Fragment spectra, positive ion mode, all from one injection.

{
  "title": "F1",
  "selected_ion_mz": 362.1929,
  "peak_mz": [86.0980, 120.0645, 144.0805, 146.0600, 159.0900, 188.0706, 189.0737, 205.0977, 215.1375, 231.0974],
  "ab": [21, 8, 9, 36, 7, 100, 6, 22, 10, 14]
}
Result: Small ions: 144.0805 C10H10N+, 120.0645 C4H10NO3+. tR 2.2 min.

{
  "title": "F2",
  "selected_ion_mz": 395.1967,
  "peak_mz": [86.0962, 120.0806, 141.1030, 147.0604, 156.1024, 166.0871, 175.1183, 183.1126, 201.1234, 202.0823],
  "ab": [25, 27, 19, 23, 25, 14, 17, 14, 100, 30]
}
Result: Small ions: 156.1024 C8H14NO2+, 141.1030 C7H13N2O+, 120.0806 C8H10N+, 86.0962 C5H12N+. tR 2.3 min.

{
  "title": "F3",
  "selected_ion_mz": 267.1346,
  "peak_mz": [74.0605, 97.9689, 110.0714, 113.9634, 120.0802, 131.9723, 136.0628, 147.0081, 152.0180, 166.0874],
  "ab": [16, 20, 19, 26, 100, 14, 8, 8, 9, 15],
  "ion": ["C3H8NO+ loss of C10H11NO3", "", "", "", "C8H10N+ loss of C5H9NO4", "", "", "", "", ""]
}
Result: Tentatively H-Thr-Phe-OH, CC(O)C(N)C(=O)NC(Cc1ccccc1)C(=O)O or a related isomer (C13H18N2O4, [M+H]+). Class: Carboxylic acids and derivatives. tR 2.4 min.
Structure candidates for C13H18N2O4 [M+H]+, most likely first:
  H-Thr-Phe-OH, CC(O)C(N)C(=O)NC(Cc1ccccc1)C(=O)O (35%)
  COCC(N)C(=O)NC(Cc1ccccc1)C(=O)O (10%)
  none of these (55%)

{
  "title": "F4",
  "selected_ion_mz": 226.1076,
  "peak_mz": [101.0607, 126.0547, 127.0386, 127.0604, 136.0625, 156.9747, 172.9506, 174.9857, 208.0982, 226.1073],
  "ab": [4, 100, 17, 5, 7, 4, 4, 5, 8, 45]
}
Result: Formula candidates: C11H16NO4+ 0.94. If right, neutral C11H15NO4, [M+H]+. Under C11H16NO4+: peaks explained: 127.0386 C6H7O3+, 126.0547 C6H8NO2+, 101.0607 C5H9O2+. tR 2.4 min.

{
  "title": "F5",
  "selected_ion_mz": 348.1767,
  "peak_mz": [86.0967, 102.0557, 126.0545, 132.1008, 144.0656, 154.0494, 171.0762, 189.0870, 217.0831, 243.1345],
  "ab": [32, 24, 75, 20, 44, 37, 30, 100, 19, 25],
  "ion": ["C5H12N+", "C4H8NO2+", "C6H8NO2+", "C6H14NO2+", "C6H10NO3+", "C7H8NO3+ loss of C7H18N2O4", "C7H11N2O3+ loss of C7H15NO4", "C7H13N2O4+ loss of C7H13NO3", "", "C11H19N2O4+ loss of C3H7NO3"]
}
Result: Tentatively Ser-Glu-Ile, CCC(C)C(NC(=O)C(CCC(=O)O)NC(=O)C(N)CO)C(=O)O or a related isomer (C14H25N3O7, [M+H]+). tR 2.5 min.
Structure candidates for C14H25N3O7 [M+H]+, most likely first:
  Ser-Glu-Leu, CC(C)CC(NC(=O)C(CCC(=O)O)NC(=O)C(N)CO)C(=O)O (12%)
  Ser-Glu-Ile, CCC(C)C(NC(=O)C(CCC(=O)O)NC(=O)C(N)CO)C(=O)O (10%)
  none of these (78%)

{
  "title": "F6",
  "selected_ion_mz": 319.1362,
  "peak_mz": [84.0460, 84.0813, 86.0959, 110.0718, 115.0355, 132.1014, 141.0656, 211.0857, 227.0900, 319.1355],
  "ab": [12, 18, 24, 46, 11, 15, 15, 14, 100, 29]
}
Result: Small ions: 86.0959 C5H12N+, 84.0813 C5H10N+. tR 2.5 min.

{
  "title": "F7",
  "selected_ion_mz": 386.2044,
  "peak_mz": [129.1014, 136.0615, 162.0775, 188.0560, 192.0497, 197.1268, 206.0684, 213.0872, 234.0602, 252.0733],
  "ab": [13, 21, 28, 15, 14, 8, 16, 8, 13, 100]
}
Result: No confident match or formula. tR 2.5 min.

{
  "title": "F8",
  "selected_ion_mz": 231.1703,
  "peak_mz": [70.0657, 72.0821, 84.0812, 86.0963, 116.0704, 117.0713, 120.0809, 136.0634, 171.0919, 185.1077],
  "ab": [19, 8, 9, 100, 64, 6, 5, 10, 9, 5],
  "ion": ["C4H8N+ loss of C7H15NO3", "", "C5H10N+ loss of C6H13NO3", "C5H12N+ loss of C6H11NO3", "C5H10NO2+ loss of C6H13NO", "", "C8H10N+ loss of C3H13NO3", "", "", ""]
}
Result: Tentatively H-Ile-Val-OH, CCC(C)C(N)C(=O)NC(C(=O)O)C(C)C or a related isomer (C11H22N2O3, [M+H]+). Class: Carboxylic acids and derivatives. tR 2.5 min.
Structure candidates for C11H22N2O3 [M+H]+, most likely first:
  H-Ile-Val-OH, CCC(C)C(N)C(=O)NC(C(=O)O)C(C)C (11%)
  Leucylvaline, CC(C)CC(N)C(=O)NC(C(=O)O)C(C)C (9%)
  none of these (80%)

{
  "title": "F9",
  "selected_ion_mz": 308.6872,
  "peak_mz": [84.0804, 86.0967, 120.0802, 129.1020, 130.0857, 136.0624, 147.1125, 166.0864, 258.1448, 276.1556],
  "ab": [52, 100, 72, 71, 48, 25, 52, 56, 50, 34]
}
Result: Small ions: 86.0967 C5H12N+, 84.0804 C5H10N+. tR 2.5 min.

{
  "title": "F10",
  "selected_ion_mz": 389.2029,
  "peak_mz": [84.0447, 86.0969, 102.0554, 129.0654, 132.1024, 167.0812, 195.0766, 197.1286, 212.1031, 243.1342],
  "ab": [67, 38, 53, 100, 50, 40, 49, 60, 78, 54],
  "ion": ["C4H6NO+", "C5H12N+", "C4H8NO2+", "C5H9N2O2+", "C6H14NO2+", "C8H11N2O2+", "C9H11N2O3+ loss of C7H18N2O4", "C10H17N2O2+ loss of C6H12N2O5", "C9H14N3O3+ loss of C7H15NO4", "C11H19N2O4+ loss of C5H10N2O3"]
}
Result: Tentatively Glu-Gln-Leu, CC(C)CC(NC(=O)C(CCC(N)=O)NC(=O)C(N)CCC(=O)O)C(=O)O or a related isomer (C16H28N4O7, [M+H]+). Class: Carboxylic acids and derivatives. tR 2.6 min.
Structure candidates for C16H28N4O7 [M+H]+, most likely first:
  Glu-Gln-Leu, CC(C)CC(NC(=O)C(CCC(N)=O)NC(=O)C(N)CCC(=O)O)C(=O)O (12%)
  Glu-Gln-Ile, CCC(C)C(NC(=O)C(CCC(N)=O)NC(=O)C(N)CCC(=O)O)C(=O)O (6%)
  Gln-Glu-Leu, CC(C)CC(NC(=O)C(CCC(=O)O)NC(=O)C(N)CCC(N)=O)C(=O)O (3%)
  none of these (79%)

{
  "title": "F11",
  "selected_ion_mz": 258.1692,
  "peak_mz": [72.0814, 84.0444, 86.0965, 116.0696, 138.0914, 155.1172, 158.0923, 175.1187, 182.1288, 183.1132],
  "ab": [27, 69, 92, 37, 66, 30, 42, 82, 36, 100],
  "ion": ["C4H10N+ loss of C9H14O4", "C4H6NO+ loss of C9H18O3", "C5H12N+ loss of C8H12O4", "C5H10NO2+ loss of C8H14O2", "C8H12NO+ loss of C5H12O3", "", "", "", "", ""]
}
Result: Tentative composition C13H24NO4+. The call may need more than this one scan. tR 2.6 min.
Structure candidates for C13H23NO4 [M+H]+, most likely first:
  4-oxo-4-(2,2,6,6-tetramethylpiperidin-4-yl)oxybutanoic acid, CC1(C)CC(OC(=O)CCC(=O)O)CC(C)(C)N1 (26%)
  none of these (74%)

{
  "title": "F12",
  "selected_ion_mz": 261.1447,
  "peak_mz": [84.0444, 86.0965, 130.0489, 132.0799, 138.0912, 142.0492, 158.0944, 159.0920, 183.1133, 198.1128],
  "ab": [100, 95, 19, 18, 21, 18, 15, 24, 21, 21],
  "ion": ["C4H6NO+ loss of C7H15NO4", "C5H12N+ loss of C6H9NO5", "C5H8NO3+ loss of C6H13NO2", "C9H10N+ loss of C2H11NO5", "C8H12NO+ loss of C3H9NO4", "C6H8NO3+ loss of C5H13NO2", "", "C10H11N2+ loss of CH10O5", "C9H15N2O2+ loss of C2H6O3", "C10H16NO3+ loss of CH5NO2"]
}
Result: [M+H]+ of C11H20N2O5; probably gamma-Glutamylleucine, CC(C)CC(NC(=O)CCC(N)C(=O)O)C(=O)O or a near isomer. Class: Carboxylic acids and derivatives. tR 2.6 min.
Structure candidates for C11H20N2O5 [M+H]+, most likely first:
  gamma-Glutamylleucine, CC(C)CC(NC(=O)CCC(N)C(=O)O)C(=O)O (28%)
  gamma-Glu-Ile, CCC(C)C(NC(=O)CCC(N)C(=O)O)C(=O)O (9%)
  none of these (63%)

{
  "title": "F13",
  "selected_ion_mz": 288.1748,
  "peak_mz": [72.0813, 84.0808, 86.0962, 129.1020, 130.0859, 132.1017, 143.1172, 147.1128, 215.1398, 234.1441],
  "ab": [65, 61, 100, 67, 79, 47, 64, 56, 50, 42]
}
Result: Precursor loses 3 H2O to 234.1441. Small ions: 86.0962 C5H12N+, 84.0808 C5H10N+, 72.0813 C4H10N+. Formula candidates: C13H26N3O2S+ 0.12. tR 2.6 min.

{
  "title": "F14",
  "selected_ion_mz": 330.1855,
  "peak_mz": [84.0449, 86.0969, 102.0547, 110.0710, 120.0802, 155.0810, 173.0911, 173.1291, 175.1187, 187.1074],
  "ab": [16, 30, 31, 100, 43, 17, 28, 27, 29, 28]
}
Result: Small ions: 120.0802 C8H10N+, 102.0547 C4H8NO2+, 86.0969 C5H12N+, 84.0449 C4H6NO+. Formula candidates: C15H28N3O3S+ 0.11. tR 2.6 min.

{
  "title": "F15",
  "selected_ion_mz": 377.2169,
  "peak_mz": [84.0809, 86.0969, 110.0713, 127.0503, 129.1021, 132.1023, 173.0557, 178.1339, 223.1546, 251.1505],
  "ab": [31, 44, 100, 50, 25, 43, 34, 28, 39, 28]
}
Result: Small ions: 132.1023 C6H14NO2+, 86.0969 C5H12N+, 84.0809 C5H10N+. tR 2.6 min.

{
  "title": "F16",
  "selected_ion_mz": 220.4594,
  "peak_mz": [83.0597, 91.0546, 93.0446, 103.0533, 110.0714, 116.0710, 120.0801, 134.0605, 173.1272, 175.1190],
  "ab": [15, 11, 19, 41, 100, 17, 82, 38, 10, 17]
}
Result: No annotation. tR 2.6 min.

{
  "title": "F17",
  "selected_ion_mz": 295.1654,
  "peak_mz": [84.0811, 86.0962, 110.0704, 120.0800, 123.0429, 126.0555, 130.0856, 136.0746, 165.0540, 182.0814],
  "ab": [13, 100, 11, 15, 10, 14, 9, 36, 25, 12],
  "ion": ["C5H10N+", "C5H12N+", "", "C8H10N+ loss of C7H13NO4", "C7H7O2+ loss of C8H16N2O2", "C6H8NO2+ loss of C9H15NO2", "C6H12NO2+ loss of C9H11NO2", "C8H10NO+ loss of C7H13NO3", "C9H9O3+ loss of C6H14N2O", "C9H12NO3+ loss of C6H11NO"]
}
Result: Tentatively H-Leu-Tyr-OH, CC(C)CC(N)C(=O)NC(Cc1ccc(O)cc1)C(=O)O or a related isomer (C15H22N2O4, [M+H]+). Class: Carboxylic acids and derivatives. tR 2.7 min.
Structure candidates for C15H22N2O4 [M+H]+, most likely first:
  H-Leu-Tyr-OH, CC(C)CC(N)C(=O)NC(Cc1ccc(O)cc1)C(=O)O (54%)
  Ile-Tyr, CCC(C)C(N)C(=O)NC(Cc1ccc(O)cc1)C(=O)O (9%)
  none of these (37%)

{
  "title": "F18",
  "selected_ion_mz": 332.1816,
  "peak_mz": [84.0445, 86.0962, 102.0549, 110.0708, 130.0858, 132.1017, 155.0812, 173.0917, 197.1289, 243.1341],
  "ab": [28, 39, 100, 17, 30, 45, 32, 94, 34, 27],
  "ion": ["C4H6NO+", "C5H12N+", "C4H8NO2+", "C5H8N3+", "C6H12NO2+", "C6H14NO2+", "C7H11N2O2+ loss of C7H15NO4", "C7H13N2O3+ loss of C7H13NO3", "C10H17N2O2+ loss of C4H9NO4", "C11H19N2O4+ loss of C3H7NO2"]
}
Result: Likely formula C14H25N3O6 ([M+H]+, ion C14H26N3O6+). tR 2.7 min.

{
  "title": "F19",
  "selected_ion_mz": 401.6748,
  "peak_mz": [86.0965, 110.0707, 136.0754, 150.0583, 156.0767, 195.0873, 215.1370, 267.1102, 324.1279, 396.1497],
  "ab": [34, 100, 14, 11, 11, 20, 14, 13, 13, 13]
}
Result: Small ions: 86.0965 C5H12N+. tR 2.7 min.

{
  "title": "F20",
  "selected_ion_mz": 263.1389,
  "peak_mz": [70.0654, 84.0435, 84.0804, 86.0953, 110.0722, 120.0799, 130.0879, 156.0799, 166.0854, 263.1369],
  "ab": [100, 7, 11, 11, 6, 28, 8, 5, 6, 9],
  "ion": ["C4H8N+ loss of C10H11NO3", "C4H6NO+ loss of C10H13NO2", "C5H10N+ loss of C9H9NO3", "C5H12N+ loss of C9H7NO3", "", "C8H10N+ loss of C6H9NO3", "", "C11H10N+ loss of C3H9NO3", "C9H12NO2+ loss of C5H7NO", ""]
}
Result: [M+H]+ of C14H18N2O3; probably Prolylyphenylalanine, O=C(O)C(Cc1ccccc1)NC(=O)C1CCCN1 or a near isomer. Class: Carboxylic acids and derivatives. tR 2.7 min.
Structure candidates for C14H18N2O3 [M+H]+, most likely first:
  Prolylyphenylalanine, O=C(O)C(Cc1ccccc1)NC(=O)C1CCCN1 (73%)
  none of these (27%)

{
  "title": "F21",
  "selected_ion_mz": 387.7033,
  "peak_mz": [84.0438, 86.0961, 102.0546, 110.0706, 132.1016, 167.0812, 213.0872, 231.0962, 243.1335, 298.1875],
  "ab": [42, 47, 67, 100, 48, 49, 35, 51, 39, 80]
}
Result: Small ions: 102.0546 C4H8NO2+, 86.0961 C5H12N+, 84.0438 C4H6NO+. tR 2.7 min.

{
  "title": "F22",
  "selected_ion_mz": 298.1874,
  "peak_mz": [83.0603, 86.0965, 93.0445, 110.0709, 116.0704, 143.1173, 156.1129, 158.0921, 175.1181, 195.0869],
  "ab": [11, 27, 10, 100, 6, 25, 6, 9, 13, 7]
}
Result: Small ions: 86.0965 C5H12N+, 83.0603 C4H7N2+. Formula candidates: C13H24N5O3+ 0.19. tR 2.7 min.

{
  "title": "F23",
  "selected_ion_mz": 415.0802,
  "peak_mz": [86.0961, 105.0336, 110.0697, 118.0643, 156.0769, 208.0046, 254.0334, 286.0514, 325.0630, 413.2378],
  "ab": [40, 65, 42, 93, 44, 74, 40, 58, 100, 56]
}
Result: Small ions: 86.0961 C5H12N+. Formula candidates: C16H19N2O9S+ 0.22. tR 2.8 min.

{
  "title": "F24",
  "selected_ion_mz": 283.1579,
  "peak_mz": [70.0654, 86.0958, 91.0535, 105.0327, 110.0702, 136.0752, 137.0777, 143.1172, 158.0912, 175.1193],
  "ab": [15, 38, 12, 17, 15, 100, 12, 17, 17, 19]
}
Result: Small ions: 86.0958 C5H12N+, 70.0654 C4H8N+. tR 2.8 min.

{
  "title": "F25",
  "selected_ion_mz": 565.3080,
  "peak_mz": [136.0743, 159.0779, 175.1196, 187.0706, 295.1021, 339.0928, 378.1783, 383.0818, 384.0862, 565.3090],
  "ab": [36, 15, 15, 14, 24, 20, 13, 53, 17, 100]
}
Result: Unassigned. tR 2.8 min.

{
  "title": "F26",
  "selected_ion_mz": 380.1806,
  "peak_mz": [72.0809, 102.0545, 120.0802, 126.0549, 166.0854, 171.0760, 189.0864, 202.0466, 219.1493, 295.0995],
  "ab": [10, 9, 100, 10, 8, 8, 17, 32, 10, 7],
  "ion": ["C4H10N+", "C4H8NO2+", "C8H10N+", "C6H8NO2+", "C9H12NO2+", "C7H11N2O3+", "C7H13N2O4+ loss of C11H13NO2", "", "C13H19N2O+ loss of C5H7NO5", ""]
}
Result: Likely formula C18H25N3O6 ([M+H]+, ion C18H26N3O6+). tR 2.8 min.
Structure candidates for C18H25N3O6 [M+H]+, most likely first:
  Val-Phe-Asp, CC(C)C(N)C(=O)NC(Cc1ccccc1)C(=O)NC(CC(=O)O)C(=O)O (20%)
  none of these (80%)

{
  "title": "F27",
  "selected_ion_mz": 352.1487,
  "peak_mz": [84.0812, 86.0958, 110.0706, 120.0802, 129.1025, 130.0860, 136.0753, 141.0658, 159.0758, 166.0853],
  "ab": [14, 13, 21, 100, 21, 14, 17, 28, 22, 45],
  "ion": ["C5H10N+", "C5H12N+", "C5H8N3+", "C8H10N+", "C6H13N2O+", "C6H12NO2+", "C8H10NO+", "C6H9N2O2+", "C6H11N2O3+ loss of C10H11NO3", "C9H12NO2+ loss of C7H10N2O4"]
}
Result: Tentatively Ala-Asp-Phe, CC(N)C(=O)NC(CC(=O)O)C(=O)NC(Cc1ccccc1)C(=O)O or a related isomer (C16H21N3O6, [M+H]+). tR 2.8 min.
Structure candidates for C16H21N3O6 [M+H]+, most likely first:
  Ala-Asp-Phe, CC(N)C(=O)NC(CC(=O)O)C(=O)NC(Cc1ccccc1)C(=O)O (62%)
  none of these (38%)

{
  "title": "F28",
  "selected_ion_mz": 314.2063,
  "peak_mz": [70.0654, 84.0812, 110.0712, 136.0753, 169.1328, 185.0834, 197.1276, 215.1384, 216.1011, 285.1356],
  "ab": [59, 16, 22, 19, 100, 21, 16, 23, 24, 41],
  "ion": ["C4H8N+", "C5H10N+", "C5H8N3+", "C8H10NO+ loss of C7H18N2O3", "C9H17N2O+ loss of C6H11NO3", "", "C10H17N2O2+ loss of C5H11NO2", "C10H19N2O3+ loss of C5H9NO", "", ""]
}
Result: Tentatively Pro-Val-Val, CC(C)C(NC(=O)C(NC(=O)C1CCCN1)C(C)C)C(=O)O or a related isomer (C15H27N3O4, [M+H]+). tR 2.8 min.
Structure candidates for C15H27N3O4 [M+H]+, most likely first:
  Pro-Val-Val, CC(C)C(NC(=O)C(NC(=O)C1CCCN1)C(C)C)C(=O)O (65%)
  none of these (35%)

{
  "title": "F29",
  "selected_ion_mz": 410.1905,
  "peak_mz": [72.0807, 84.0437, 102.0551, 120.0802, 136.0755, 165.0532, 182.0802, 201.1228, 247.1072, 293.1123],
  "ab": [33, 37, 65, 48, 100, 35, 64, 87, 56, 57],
  "ion": ["C4H10N+", "C4H6NO+", "C4H8NO2+", "C8H10N+", "C8H10NO+", "C9H9O3+", "C9H12NO3+", "C9H17N2O3+", "C13H15N2O3+ loss of C6H13NO4", "C14H17N2O5+ loss of C5H11NO2"]
}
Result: Tentatively Glu-Val-Tyr, CC(C)C(NC(=O)C(N)CCC(=O)O)C(=O)NC(Cc1ccc(O)cc1)C(=O)O or a related isomer (C19H27N3O7, [M+H]+). tR 2.8 min.
Structure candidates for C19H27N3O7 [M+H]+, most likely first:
  Glu-Val-Tyr, CC(C)C(NC(=O)C(N)CCC(=O)O)C(=O)NC(Cc1ccc(O)cc1)C(=O)O (8%)
  Val-Glu-Tyr, CC(C)C(N)C(=O)NC(CCC(=O)O)C(=O)NC(Cc1ccc(O)cc1)C(=O)O (5%)
  none of these (87%)

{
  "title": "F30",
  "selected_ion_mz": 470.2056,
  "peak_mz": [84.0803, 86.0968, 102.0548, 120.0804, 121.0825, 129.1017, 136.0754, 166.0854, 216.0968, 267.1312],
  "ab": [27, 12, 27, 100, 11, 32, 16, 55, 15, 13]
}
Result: Small ions: 120.0804 C8H10N+, 102.0548 C4H8NO2+, 86.0968 C5H12N+, 84.0803 C5H10N+. tR 2.8 min.

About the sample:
Organism or sample type: Mus musculus
Acquired on: maXis
Preparation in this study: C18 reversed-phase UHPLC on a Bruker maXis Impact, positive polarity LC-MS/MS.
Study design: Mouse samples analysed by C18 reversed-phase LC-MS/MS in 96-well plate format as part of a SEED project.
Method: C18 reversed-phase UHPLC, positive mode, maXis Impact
Title: SEED - select analysis files
